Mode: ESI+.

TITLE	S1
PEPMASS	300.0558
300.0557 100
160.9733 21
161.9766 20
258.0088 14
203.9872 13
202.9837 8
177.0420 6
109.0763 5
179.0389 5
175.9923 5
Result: Mass differences fit C3H6 to 258.0088. It comes off at 439 s.

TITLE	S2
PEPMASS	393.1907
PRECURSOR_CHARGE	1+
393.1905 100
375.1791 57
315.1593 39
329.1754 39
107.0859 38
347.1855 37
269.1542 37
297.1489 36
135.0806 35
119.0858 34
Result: Likely formula C21H28O7 ([M+H]+, ion C21H29O7+). Class: Prenol lipids. It comes off at 442 s.
Assigned peaks: 393.1905 precursor; 347.1855 C20H27O5+ (CH2O2 lost); 329.1754 C20H25O4+ (CH2O2 + H2O lost); 315.1593 C19H23O4+ (C2H6O3 lost); 297.1489 C19H21O3+ (C2H8O4 lost); 269.1542 C18H21O2+ (C3H8O5 lost); 119.0858 C9H11+; 107.0859 C8H11+

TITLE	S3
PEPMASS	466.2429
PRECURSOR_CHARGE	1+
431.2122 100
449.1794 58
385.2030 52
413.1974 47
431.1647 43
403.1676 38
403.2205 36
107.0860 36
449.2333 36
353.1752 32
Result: Composition C24H36NO8+; not identified further. It comes off at 442 s.
Assigned peaks: 403.2205 C19H33NO8+•; 353.1752 C22H25O4+ (C2H11NO4 lost); 107.0860 C8H11+

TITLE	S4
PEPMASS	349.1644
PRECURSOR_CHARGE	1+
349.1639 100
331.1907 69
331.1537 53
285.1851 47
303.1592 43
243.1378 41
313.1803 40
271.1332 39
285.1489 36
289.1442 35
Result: Likely formula C19H24O6 ([M+H]+, ion C19H25O6+). It comes off at 443 s.
Assigned peaks: 349.1639 precursor; 331.1537 C19H23O5+ (H2O lost); 303.1592 C18H23O4+ (CH2O2 lost); 289.1442 C17H21O4+ (C2H4O2 lost); 285.1489 C18H21O3+ (CH2O2 + H2O lost); 271.1332 C17H19O3+ (C2H6O3 lost); 243.1378 C16H19O2+ (C3H6O4 lost)

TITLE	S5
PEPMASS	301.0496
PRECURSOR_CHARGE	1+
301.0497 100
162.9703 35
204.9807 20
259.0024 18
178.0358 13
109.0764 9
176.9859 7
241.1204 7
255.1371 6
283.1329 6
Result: Mass differences fit C3H6 to 259.0024. By mass alone: 109.0764 C6H9N2+. It comes off at 444 s.

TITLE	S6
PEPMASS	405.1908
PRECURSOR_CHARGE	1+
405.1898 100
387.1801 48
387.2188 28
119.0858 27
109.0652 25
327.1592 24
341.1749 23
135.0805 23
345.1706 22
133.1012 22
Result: Likely formula C22H28O7 ([M+H]+, ion C22H29O7+). It comes off at 444 s.
Assigned peaks: 405.1898 precursor; 387.1801 C22H27O6+ (H2O lost); 345.1706 C20H25O5+ (C2H4O2 lost); 341.1749 C21H25O4+ (CH2O2 + H2O lost); 327.1592 C20H23O4+ (C2H6O3 lost); 119.0858 C9H11+; 109.0652 C7H9O+

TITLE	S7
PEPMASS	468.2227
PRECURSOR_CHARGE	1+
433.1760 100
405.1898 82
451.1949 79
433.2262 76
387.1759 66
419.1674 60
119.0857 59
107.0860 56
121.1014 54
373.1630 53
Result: Likely formula C23H30O9 ([M+NH4]+, ion C23H34NO9+). It comes off at 448 s.
Assigned peaks: 405.1898 C22H29O7+ (CH5NO2 lost); 119.0857 C9H11+; 107.0860 C8H11+

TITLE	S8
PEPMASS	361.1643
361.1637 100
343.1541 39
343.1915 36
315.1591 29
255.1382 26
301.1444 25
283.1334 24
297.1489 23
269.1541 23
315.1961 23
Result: Likely formula C20H24O6 ([M+H]+, ion C20H25O6+). It comes off at 452 s.
Assigned peaks: 361.1637 precursor; 343.1541 C20H23O5+ (H2O lost); 315.1591 C19H23O4+ (CH2O2 lost); 301.1444 C18H21O4+ (C2H4O2 lost); 297.1489 C19H21O3+ (CH2O2 + H2O lost); 283.1334 C18H19O3+ (C2H6O3 lost); 269.1541 C18H21O2+ (C2H4O4 lost); 255.1382 C17H19O2+ (C3H6O4 lost)

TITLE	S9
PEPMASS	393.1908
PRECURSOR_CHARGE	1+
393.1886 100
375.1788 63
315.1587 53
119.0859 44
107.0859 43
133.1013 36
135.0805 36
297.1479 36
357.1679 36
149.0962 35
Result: Likely formula C21H28O7 ([M+H]+, ion C21H29O7+). It comes off at 456 s.
Assigned peaks: 393.1886 precursor; 315.1587 C19H23O4+ (C2H6O3 lost); 297.1479 C19H21O3+ (C2H8O4 lost); 119.0859 C9H11+; 107.0859 C8H11+

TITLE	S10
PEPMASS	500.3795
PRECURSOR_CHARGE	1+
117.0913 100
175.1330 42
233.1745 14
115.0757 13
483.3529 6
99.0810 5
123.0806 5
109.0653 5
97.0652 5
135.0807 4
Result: [M+NH4]+ of C24H50O9, probably PPG (8), CC(O)COC(C)COC(C)COC(C)COC(C)COC(C)COC(C)COC(C)CO. Class: Organooxygen compounds. It comes off at 457 s.
Assigned peaks: 483.3529 C24H51O9+ (NH3 lost); 233.1745 C12H25O4+; 175.1330 C9H19O3+; 117.0913 C6H13O2+; 115.0757 C6H11O2+; 109.0653 C7H9O+; 99.0810 C6H11O+; 97.0652 C6H9O+
Chance of each structure for C24H50O9 [M+NH4]+: PPG (8), CC(O)COC(C)COC(C)COC(C)COC(C)COC(C)COC(C)COC(C)CO 73%; OCCCOCCCOCCCOCCCOCCCOCCCOCCCOCCCO 5%; CC(O)COC(C)COC(C)COC(C)COCC(C)OCC(C)OCC(C)OCC(C)O 4%; other 18%

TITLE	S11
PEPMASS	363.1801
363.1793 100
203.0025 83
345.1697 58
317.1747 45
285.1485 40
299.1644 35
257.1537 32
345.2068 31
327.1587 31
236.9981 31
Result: Likely formula C20H26O6 ([M+H]+, ion C20H27O6+). It comes off at 458 s.
Assigned peaks: 363.1793 precursor; 345.1697 C20H25O5+ (H2O lost); 327.1587 C20H23O4+ (2 H2O lost); 317.1747 C19H25O4+ (CH2O2 lost); 299.1644 C19H23O3+ (CH2O2 + H2O lost); 285.1485 C18H21O3+ (C2H6O3 lost); 257.1537 C17H21O2+ (C3H6O4 lost)

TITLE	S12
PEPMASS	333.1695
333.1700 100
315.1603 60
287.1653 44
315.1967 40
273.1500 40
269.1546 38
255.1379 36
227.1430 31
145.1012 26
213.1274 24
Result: Composition C19H25O5+; not identified further. It comes off at 459 s.
Assigned peaks: 333.1700 precursor; 287.1653 C18H23O3+ (CH2O2 lost); 269.1546 C18H21O2+ (CH2O2 + H2O lost); 255.1379 C17H19O2+ (C2H6O3 lost); 227.1430 C16H19O+ (C3H6O4 lost); 213.1274 C15H17O+ (C4H8O4 lost)

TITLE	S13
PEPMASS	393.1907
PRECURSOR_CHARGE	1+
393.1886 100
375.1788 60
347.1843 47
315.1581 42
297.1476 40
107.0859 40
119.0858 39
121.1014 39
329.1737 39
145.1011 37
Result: Likely formula C21H28O7 ([M+H]+, ion C21H29O7+). It comes off at 462 s.
Assigned peaks: 393.1886 precursor; 119.0858 C9H11+; 107.0859 C8H11+

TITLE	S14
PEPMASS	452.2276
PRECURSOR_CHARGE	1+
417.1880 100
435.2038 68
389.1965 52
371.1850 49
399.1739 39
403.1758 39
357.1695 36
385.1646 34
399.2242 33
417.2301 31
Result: Composition C23H34NO8+; not identified further. It comes off at 462 s.
Assigned peaks: 403.1758 C22H27O7+ (CH7NO lost); 399.2242 C20H33NO7+•; 389.1965 C22H29O6+ (CH5NO2 lost); 385.1646 C22H25O6+ (CH9NO2 lost); 371.1850 C22H27O5+ (CH7NO3 lost); 357.1695 C21H25O5+ (C2H9NO3 lost)

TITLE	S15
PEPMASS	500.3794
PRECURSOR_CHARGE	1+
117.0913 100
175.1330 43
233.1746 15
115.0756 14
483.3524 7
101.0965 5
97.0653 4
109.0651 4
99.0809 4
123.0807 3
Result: [M+NH4]+ of C24H50O9; probably PPG (8), CC(O)COC(C)COC(C)COC(C)COC(C)COC(C)COC(C)COC(C)CO or a near isomer. It comes off at 462 s.
Assigned peaks: 483.3524 C24H51O9+ (NH3 lost); 233.1746 C12H25O4+; 175.1330 C9H19O3+; 117.0913 C6H13O2+; 115.0756 C6H11O2+; 109.0651 C7H9O+; 101.0965 C6H13O+; 97.0653 C6H9O+
Chance of each structure for C24H50O9 [M+NH4]+: PPG (8), CC(O)COC(C)COC(C)COC(C)COC(C)COC(C)COC(C)COC(C)CO 22%; other 78%

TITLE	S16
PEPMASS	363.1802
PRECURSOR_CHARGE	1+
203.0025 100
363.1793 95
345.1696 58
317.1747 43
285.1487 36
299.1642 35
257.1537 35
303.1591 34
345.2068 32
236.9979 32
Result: Likely formula C20H26O6 ([M+H]+, ion C20H27O6+). It comes off at 464 s.
Assigned peaks: 363.1793 precursor; 345.1696 C20H25O5+ (H2O lost); 317.1747 C19H25O4+ (CH2O2 lost); 303.1591 C18H23O4+ (C2H4O2 lost); 299.1642 C19H23O3+ (CH2O2 + H2O lost); 285.1487 C18H21O3+ (C2H6O3 lost); 257.1537 C17H21O2+ (C3H6O4 lost)

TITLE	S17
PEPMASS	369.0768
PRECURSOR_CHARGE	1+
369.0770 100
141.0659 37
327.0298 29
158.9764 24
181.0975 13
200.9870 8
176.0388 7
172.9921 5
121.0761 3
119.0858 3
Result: Likely formula C17H18Cl2N2O3 ([M+H]+, ion C17H19Cl2N2O3+). It comes off at 465 s.
Assigned peaks: 369.0770 precursor; 327.0298 C14H13Cl2N2O3+ (C3H6 lost); 200.9870 C9H7Cl2O+ (C8H12N2O2 lost); 181.0975 C9H13N2O2+ (C8H6Cl2O lost); 176.0388 C11H9Cl+•; 172.9921 C8H7Cl2+ (C9H12N2O3 lost); 158.9764 C7H5Cl2+; 141.0659 C6H9N2O2+; 121.0761 C7H9N2+; 119.0858 C9H11+

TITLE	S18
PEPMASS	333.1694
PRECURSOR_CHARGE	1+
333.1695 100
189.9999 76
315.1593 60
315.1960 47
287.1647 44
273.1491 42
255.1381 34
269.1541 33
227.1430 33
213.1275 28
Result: Composition C19H25O5+; not identified further. It comes off at 467 s.
Assigned peaks: 333.1695 precursor; 315.1593 C19H23O4+ (H2O lost); 287.1647 C18H23O3+ (CH2O2 lost); 273.1491 C17H21O3+ (C2H4O2 lost); 269.1541 C18H21O2+ (CH2O2 + H2O lost); 255.1381 C17H19O2+ (C2H6O3 lost); 227.1430 C16H19O+ (C3H6O4 lost); 213.1275 C15H17O+ (C4H8O4 lost)

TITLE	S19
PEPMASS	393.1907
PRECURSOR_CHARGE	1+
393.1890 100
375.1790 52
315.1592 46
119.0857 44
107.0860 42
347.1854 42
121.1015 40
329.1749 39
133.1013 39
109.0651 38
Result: Likely formula C21H28O7 ([M+H]+, ion C21H29O7+). It comes off at 467 s.
Assigned peaks: 393.1890 precursor; 347.1854 C20H27O5+ (CH2O2 lost); 329.1749 C20H25O4+ (CH2O2 + H2O lost); 315.1592 C19H23O4+ (C2H6O3 lost); 119.0857 C9H11+; 109.0651 C7H9O+; 107.0860 C8H11+

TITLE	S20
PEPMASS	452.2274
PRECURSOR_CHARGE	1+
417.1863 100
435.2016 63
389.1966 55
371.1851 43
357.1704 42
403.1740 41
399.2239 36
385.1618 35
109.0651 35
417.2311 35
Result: Likely formula C23H30O8 ([M+NH4]+, ion C23H34NO8+). It comes off at 470 s.
Assigned peaks: 435.2016 C23H31O8+ (NH3 lost); 389.1966 C22H29O6+ (CH5NO2 lost); 371.1851 C22H27O5+ (CH7NO3 lost); 357.1704 C21H25O5+ (C2H9NO3 lost); 109.0651 C7H9O+

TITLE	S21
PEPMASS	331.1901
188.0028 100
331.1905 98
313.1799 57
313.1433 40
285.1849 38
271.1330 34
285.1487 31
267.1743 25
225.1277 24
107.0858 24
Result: Composition C20H27O4+; not identified further. It comes off at 472 s.
Assigned peaks: 331.1905 precursor; 313.1799 C20H25O3+ (H2O lost); 285.1849 C19H25O2+ (CH2O2 lost); 285.1487 C18H21O3+ (C2H6O lost); 271.1330 C17H19O3+ (C3H8O lost); 267.1743 C19H23O+ (CH2O2 + H2O lost); 225.1277 C16H17O+ (C4H10O3 lost); 107.0858 C8H11+

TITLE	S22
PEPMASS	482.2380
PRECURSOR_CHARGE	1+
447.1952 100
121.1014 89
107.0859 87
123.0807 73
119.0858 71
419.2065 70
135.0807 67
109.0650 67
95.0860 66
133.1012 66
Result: Composition C24H36NO9+; not identified further. It comes off at 473 s.
Assigned peaks: 419.2065 C23H31O7+ (CH5NO2 lost); 119.0858 C9H11+; 109.0650 C7H9O+; 107.0859 C8H11+; 95.0860 C7H11+

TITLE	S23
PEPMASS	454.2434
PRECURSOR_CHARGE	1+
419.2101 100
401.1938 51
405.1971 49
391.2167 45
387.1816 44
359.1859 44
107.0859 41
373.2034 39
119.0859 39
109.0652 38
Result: Likely formula C23H32O8 ([M+NH4]+, ion C23H36NO8+). It comes off at 481 s.
Assigned peaks: 387.1816 C22H27O6+ (CH9NO2 lost); 359.1859 C21H27O5+ (C2H9NO3 lost); 119.0859 C9H11+; 109.0652 C7H9O+; 107.0859 C8H11+

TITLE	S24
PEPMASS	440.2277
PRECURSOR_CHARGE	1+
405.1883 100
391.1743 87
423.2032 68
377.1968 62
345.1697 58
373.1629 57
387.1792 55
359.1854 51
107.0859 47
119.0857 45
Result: Likely formula C22H30O8 ([M+NH4]+, ion C22H34NO8+). It comes off at 487 s.
Assigned peaks: 391.1743 C21H27O7+ (CH7NO lost); 387.1792 C22H27O6+ (2 H2O + NH3 lost); 377.1968 C21H29O6+ (CH5NO2 lost); 359.1854 C21H27O5+ (CH7NO3 lost); 345.1697 C20H25O5+ (C2H9NO3 lost); 119.0857 C9H11+; 107.0859 C8H11+

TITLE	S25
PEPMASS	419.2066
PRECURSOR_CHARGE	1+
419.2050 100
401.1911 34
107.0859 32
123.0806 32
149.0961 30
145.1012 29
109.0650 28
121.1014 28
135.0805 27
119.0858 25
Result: Ion formula probably C23H31O7+. It comes off at 489 s.
Assigned peaks: 419.2050 precursor; 119.0858 C9H11+; 109.0650 C7H9O+; 107.0859 C8H11+

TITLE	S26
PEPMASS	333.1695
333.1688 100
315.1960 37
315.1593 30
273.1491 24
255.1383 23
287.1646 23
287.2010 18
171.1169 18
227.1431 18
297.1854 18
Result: Composition C19H25O5+; not identified further. It comes off at 494 s.
Assigned peaks: 333.1688 precursor; 315.1593 C19H23O4+ (H2O lost); 287.1646 C18H23O3+ (CH2O2 lost); 273.1491 C17H21O3+ (C2H4O2 lost); 255.1383 C17H19O2+ (C2H6O3 lost); 227.1431 C16H19O+ (C3H6O4 lost); 171.1169 C13H15+ (C6H10O5 lost)

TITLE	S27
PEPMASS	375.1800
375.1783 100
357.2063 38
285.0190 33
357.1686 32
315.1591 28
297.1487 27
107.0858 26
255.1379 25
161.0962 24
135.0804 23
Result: Composition C21H27O6+; not identified further. It comes off at 495 s.
Assigned peaks: 375.1783 precursor; 315.1591 C19H23O4+ (C2H4O2 lost); 297.1487 C19H21O3+ (C2H6O3 lost); 255.1379 C17H19O2+ (C4H8O4 lost); 107.0858 C8H11+

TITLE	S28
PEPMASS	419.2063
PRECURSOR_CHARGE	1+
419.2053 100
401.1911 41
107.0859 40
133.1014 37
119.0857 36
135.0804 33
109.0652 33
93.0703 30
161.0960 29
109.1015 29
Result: Composition C23H31O7+; not identified further. It comes off at 497 s.
Assigned peaks: 419.2053 precursor; 119.0857 C9H11+; 109.1015 C8H13+; 109.0652 C7H9O+; 107.0859 C8H11+; 93.0703 C7H9+

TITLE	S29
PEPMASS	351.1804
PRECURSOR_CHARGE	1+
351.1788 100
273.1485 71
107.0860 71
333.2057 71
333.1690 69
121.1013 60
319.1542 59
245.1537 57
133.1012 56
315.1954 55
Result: Likely formula C19H26O6 ([M+H]+, ion C19H27O6+). It comes off at 499 s.
Assigned peaks: 351.1788 precursor; 333.1690 C19H25O5+ (H2O lost); 319.1542 C18H23O5+ (CH4O lost); 273.1485 C17H21O3+ (C2H6O3 lost); 245.1537 C16H21O2+ (C3H6O4 lost); 107.0860 C8H11+

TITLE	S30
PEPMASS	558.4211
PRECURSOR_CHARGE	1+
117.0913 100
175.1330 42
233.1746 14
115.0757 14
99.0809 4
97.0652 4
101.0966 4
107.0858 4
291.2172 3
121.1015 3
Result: [M+NH4]+ of C27H56O10; best candidate, uncertain: PPG (9), CC(O)COC(C)COC(C)COC(C)COC(C)COC(C)COC(C)COC(C)COC(C)CO. Class: Organooxygen compounds. It comes off at 500 s.
Assigned peaks: 233.1746 C12H25O4+; 175.1330 C9H19O3+; 117.0913 C6H13O2+; 115.0757 C6H11O2+; 99.0809 C6H11O+; 97.0652 C6H9O+
Chance of each structure for C27H56O10 [M+NH4]+: PPG (9), CC(O)COC(C)COC(C)COC(C)COC(C)COC(C)COC(C)COC(C)COC(C)CO 65%; other 35%

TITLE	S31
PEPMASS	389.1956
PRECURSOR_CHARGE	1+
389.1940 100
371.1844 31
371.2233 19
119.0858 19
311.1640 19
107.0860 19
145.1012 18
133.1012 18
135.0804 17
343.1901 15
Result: Likely formula C22H28O6 ([M+H]+, ion C22H29O6+). It comes off at 503 s.
Assigned peaks: 389.1940 precursor; 371.1844 C22H27O5+ (H2O lost); 343.1901 C21H27O4+ (CH2O2 lost); 311.1640 C20H23O3+ (C2H6O3 lost); 119.0858 C9H11+; 107.0860 C8H11+

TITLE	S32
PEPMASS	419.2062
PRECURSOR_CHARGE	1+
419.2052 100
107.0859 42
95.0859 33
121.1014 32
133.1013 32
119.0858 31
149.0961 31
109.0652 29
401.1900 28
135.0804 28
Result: Likely formula C23H30O7 ([M+H]+, ion C23H31O7+). It comes off at 504 s.
Assigned peaks: 419.2052 precursor; 119.0858 C9H11+; 109.0652 C7H9O+; 107.0859 C8H11+; 95.0859 C7H11+

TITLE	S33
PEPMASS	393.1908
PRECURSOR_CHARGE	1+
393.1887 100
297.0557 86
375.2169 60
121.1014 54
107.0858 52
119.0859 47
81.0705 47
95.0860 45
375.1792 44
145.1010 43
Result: Composition C21H29O7+; not identified further. It comes off at 504 s.
Assigned peaks: 393.1887 precursor; 375.1792 C21H27O6+ (H2O lost); 119.0859 C9H11+; 107.0858 C8H11+; 95.0860 C7H11+; 81.0705 C6H9+

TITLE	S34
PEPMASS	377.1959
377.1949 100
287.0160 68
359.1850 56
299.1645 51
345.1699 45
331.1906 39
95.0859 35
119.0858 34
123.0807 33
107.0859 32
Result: Likely formula C21H28O6 ([M+H]+, ion C21H29O6+). It comes off at 505 s.
Assigned peaks: 377.1949 precursor; 359.1850 C21H27O5+ (H2O lost); 345.1699 C20H25O5+ (CH4O lost); 331.1906 C20H27O4+ (CH2O2 lost); 299.1645 C19H23O3+ (C2H6O3 lost); 119.0858 C9H11+; 107.0859 C8H11+; 95.0859 C7H11+

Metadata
Source given for the study: environmental samples
MS platform: Q Exactive
Preparation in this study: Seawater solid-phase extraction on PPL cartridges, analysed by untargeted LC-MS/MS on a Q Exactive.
Material: coastal sea water DOM
Extract: PPL solid-phase extraction
Data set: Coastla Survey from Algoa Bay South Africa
